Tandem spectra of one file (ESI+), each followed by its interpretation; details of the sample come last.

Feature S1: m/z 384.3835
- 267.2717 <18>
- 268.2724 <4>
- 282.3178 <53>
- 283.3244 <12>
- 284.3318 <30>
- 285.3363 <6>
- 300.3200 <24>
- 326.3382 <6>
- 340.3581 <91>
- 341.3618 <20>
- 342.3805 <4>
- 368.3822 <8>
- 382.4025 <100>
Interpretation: Best ion formula, uncertain: C24H50NO2+. A better scan would help confirm this. Retention time: 9.3 min.
Peak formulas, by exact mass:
282.3178 C19H40N+
284.3318 C19H42N+
340.3581 C22H46NO+

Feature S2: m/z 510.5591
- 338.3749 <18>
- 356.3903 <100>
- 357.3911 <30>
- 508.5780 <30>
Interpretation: Best ion formula, uncertain: C34H72NO+. A better scan would help confirm this. Retention time: 9.4 min.
Peak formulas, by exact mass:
356.3903 C23H50NO+

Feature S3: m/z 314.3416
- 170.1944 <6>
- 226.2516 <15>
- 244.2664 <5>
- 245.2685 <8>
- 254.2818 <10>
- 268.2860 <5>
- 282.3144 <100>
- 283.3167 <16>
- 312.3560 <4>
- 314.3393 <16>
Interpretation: Best ion formula, uncertain: C20H44NO+. A better scan would help confirm this. Retention time: 9.8 min.

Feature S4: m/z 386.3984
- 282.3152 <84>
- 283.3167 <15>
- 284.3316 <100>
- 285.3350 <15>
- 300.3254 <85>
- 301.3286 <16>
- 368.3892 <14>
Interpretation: Likely formula C24H51NO2 ([M+H]+, ion C24H52NO2+). Retention time: 9.4 min.
Peak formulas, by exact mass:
282.3152 C19H40N+
284.3316 C19H42N+
300.3254 C19H42NO+
368.3892 C24H50NO+

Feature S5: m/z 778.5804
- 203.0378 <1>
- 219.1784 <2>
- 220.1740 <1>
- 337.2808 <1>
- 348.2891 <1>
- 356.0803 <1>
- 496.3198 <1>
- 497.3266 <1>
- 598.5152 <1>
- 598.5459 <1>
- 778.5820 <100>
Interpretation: Best ion formula, uncertain: C43H81NNaO9+. A better scan would help confirm this. Retention time: 9.3 min.

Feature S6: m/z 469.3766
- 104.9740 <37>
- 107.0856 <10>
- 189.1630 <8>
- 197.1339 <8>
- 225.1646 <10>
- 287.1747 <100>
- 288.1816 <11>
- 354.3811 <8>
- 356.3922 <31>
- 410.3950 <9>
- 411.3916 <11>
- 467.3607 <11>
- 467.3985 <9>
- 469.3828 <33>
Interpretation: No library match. No formula scored well. By mass alone: 107.0856 C8H11+. Retention time: 9.5 min.

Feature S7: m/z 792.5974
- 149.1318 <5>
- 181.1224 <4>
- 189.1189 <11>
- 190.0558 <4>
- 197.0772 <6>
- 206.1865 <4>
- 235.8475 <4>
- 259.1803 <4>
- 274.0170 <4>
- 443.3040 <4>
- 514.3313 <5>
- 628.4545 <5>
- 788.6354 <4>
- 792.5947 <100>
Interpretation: Best ion formula, uncertain: C44H83NNaO9+. Another ion of the same compound would help confirm this. Retention time: 9.6 min.

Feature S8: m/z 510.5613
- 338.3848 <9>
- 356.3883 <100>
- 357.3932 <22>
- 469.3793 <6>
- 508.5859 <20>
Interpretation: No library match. Tentative formulas, best first: C34H72NO+ (score 0.14, explains 31%). Retention time: 9.4 min.

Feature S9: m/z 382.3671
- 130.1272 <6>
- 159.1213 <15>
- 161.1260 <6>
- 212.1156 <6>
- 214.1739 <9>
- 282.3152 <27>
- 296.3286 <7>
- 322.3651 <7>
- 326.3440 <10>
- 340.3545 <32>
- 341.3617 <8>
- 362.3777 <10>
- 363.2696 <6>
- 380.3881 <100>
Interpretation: Best ion formula, uncertain: C24H48NO2+. Retention time: 9.4 min.

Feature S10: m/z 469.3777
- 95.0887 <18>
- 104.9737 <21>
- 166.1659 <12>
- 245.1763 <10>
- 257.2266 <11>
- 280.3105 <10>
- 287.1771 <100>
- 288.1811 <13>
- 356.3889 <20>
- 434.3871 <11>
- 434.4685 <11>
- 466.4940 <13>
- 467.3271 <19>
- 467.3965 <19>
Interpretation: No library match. No formula scored well. Retention time: 9.4 min.

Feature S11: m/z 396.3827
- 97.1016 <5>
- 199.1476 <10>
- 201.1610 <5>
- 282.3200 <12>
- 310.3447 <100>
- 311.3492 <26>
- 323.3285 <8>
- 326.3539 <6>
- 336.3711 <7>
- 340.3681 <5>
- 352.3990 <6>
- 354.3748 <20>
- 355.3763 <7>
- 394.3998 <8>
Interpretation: Composition C25H50NO2+; not identified further. Retention time: 9.6 min.

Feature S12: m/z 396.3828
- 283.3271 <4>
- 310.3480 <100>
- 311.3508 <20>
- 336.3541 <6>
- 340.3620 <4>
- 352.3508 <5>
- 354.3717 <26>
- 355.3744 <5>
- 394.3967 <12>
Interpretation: Best ion formula, uncertain: C25H50NO2+. A better scan would help confirm this. Retention time: 9.7 min.
Peak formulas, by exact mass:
310.3480 C21H44N+

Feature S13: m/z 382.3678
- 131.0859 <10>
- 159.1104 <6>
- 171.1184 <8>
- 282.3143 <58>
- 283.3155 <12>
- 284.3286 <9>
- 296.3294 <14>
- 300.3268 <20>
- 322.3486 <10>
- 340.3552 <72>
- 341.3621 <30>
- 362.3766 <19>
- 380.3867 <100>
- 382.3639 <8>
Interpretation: Best ion formula, uncertain: C24H48NO2+. A better scan would help confirm this. Retention time: 9.4 min.

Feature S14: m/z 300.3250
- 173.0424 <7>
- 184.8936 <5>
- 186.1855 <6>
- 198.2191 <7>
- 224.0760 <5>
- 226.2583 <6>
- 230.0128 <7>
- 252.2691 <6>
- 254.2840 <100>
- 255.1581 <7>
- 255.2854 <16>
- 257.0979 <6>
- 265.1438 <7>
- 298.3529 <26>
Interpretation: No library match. Tentative formulas, best first: C19H42NO+ (score 0.22, explains 31%). Mass differences fit C2H6O to 254.2840. Retention time: 9.4 min.

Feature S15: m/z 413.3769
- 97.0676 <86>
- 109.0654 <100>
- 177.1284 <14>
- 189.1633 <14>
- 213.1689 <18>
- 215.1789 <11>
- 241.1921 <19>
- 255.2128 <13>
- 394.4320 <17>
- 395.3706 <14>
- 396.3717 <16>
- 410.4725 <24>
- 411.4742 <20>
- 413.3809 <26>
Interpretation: Composition C29H49O+; not identified further. Retention time: 9.8 min.

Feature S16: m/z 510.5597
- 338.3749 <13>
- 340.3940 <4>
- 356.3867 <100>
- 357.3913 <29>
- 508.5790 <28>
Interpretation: Best ion formula, uncertain: C34H72NO+. A better scan would help confirm this. Retention time: 9.9 min.

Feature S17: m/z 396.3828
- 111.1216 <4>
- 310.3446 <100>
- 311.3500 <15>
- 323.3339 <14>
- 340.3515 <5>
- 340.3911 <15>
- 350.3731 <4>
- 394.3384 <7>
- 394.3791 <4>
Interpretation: Best ion formula, uncertain: C25H50NO2+. A better scan would help confirm this. Retention time: 9.6 min.

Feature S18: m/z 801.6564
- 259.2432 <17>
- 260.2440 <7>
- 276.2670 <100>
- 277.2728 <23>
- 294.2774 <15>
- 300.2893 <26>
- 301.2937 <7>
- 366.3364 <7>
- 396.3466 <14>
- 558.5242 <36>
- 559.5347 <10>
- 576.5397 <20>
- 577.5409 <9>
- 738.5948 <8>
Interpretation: Best ion formula, uncertain: C45H89N2O9+. Retention time: 9.3 min.

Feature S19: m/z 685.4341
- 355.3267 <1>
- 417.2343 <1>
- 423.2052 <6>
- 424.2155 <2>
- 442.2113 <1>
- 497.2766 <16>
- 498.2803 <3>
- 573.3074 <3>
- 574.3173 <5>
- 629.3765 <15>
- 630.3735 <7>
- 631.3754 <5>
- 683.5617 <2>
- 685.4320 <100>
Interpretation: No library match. No formula scored well. Mass differences fit C4H8 to 629.3765. Retention time: 9.9 min.

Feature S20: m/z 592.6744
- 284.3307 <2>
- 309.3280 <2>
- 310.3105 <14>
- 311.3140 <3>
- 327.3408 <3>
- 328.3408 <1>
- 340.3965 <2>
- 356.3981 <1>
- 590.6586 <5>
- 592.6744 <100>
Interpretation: Best ion formula, uncertain: C41H86N+. Retention time: 9.4 min.

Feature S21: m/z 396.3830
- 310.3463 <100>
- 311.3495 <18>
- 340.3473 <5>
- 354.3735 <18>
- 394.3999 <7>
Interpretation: Best ion formula, uncertain: C25H50NO2+. A better scan would help confirm this. Retention time: 9.7 min.
Peak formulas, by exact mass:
310.3463 C21H44N+
354.3735 C23H48NO+

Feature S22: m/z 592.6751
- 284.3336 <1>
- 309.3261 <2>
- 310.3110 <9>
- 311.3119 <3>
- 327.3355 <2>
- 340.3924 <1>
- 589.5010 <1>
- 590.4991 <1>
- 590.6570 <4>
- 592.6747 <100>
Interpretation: Best ion formula, uncertain: C41H86N+. Retention time: 9.4 min.

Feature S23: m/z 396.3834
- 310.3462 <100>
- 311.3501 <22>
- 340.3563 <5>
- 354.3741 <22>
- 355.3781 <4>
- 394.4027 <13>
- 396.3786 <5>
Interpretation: Best ion formula, uncertain: C25H50NO2+. A better scan would help confirm this. Retention time: 9.7 min.
Peak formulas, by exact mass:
310.3462 C21H44N+
340.3563 C22H46NO+
354.3741 C23H48NO+

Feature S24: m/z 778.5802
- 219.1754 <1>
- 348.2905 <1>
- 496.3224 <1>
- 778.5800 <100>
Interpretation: Best ion formula, uncertain: C43H81NNaO9+. Retention time: 9.3 min.
Peak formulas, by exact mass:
219.1754 C15H23O+
778.5800 precursor

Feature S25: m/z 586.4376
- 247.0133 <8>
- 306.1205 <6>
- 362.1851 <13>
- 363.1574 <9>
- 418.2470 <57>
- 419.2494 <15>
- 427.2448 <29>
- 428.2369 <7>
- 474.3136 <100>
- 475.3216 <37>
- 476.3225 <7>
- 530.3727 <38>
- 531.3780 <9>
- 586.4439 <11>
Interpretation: Best ion formula, uncertain: C36H61NO3P+. A better scan would help confirm this. Retention time: 9.7 min.

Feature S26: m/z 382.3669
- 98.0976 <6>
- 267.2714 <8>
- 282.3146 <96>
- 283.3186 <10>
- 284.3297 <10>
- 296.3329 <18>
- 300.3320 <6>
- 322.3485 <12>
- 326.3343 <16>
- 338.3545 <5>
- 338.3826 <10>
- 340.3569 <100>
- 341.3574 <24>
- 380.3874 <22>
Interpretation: Likely formula C24H47NO2 ([M+H]+, ion C24H48NO2+). Retention time: 9.4 min.
Peak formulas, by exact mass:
98.0976 C6H12N+
282.3146 C19H40N+
296.3329 C20H42N+
322.3485 C22H44N+
340.3569 C22H46NO+

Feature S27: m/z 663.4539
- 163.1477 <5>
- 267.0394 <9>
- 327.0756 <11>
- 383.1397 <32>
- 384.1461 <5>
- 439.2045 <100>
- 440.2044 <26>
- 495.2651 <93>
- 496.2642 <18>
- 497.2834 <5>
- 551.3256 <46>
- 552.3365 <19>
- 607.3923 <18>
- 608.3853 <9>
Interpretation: [M+H]+ of C42H63O4P, probably Tris(2,4-di-tert-butylphenyl)phosphate, CC(C)(C)c1ccc(OP(=O)(Oc2ccc(C(C)(C)C)cc2C(C)(C)C)Oc2ccc(C(C)(C)C)cc2C(C)(C)C)c(C(C)(C)C)c1. Class: Organic phosphoric acids and derivatives. Retention time: 9.9 min.
Peak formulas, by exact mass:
163.1477 C12H19+
383.1397 C22H24O4P+
439.2045 C26H32O4P+
495.2651 C30H40O4P+
497.2834 C30H42O4P+
552.3365 C34H49O4P+•
607.3923 C38H56O4P+
Ranked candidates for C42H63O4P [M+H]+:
Tris(2,4-di-tert-butylphenyl)phosphate, CC(C)(C)c1ccc(OP(=O)(Oc2ccc(C(C)(C)C)cc2C(C)(C)C)Oc2ccc(C(C)(C)C)cc2C(C)(C)C)c(C(C)(C)C)c1, p=82%
not listed, p=18%

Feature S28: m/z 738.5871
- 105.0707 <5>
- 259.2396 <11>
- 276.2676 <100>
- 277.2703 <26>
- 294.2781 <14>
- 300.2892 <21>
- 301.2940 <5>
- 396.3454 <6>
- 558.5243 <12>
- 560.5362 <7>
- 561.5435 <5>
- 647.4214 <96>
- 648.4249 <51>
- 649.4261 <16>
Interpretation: Composition C43H80NO8+; not identified further. Much of the strong signal is not assigned to this ion. Retention time: 9.3 min.

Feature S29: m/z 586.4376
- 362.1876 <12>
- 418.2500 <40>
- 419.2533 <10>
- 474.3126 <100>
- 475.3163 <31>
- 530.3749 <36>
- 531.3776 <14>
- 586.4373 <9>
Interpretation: Likely formula C36H60NO3P ([M+H]+, ion C36H61NO3P+). Class: Benzene and substituted derivatives. Retention time: 9.7 min.
Peak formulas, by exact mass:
362.1876 C20H29NO3P+
418.2500 C24H37NO3P+
474.3126 C28H45NO3P+
530.3749 C32H53NO3P+
586.4373 precursor
Ranked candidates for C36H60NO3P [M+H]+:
CCCCN(CCCC)P(=O)(Oc1ccc(C(C)(C)C)cc1C(C)(C)C)Oc1ccc(C(C)(C)C)cc1C(C)(C)C (in silico), p=11%
CC(C)(C)c1cc(C(C)(C)C)c(OP(N)(=O)Oc2c(C(C)(C)C)cc(C(C)(C)C)cc2C(C)(C)C)c(C(C)(C)C)c1 (in silico), p=3%
not listed, p=86%

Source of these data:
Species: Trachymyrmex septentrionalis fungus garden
MS platform: maXis
Material: fungus garden
Extract: dichloromethane:methanol 2:1
Method: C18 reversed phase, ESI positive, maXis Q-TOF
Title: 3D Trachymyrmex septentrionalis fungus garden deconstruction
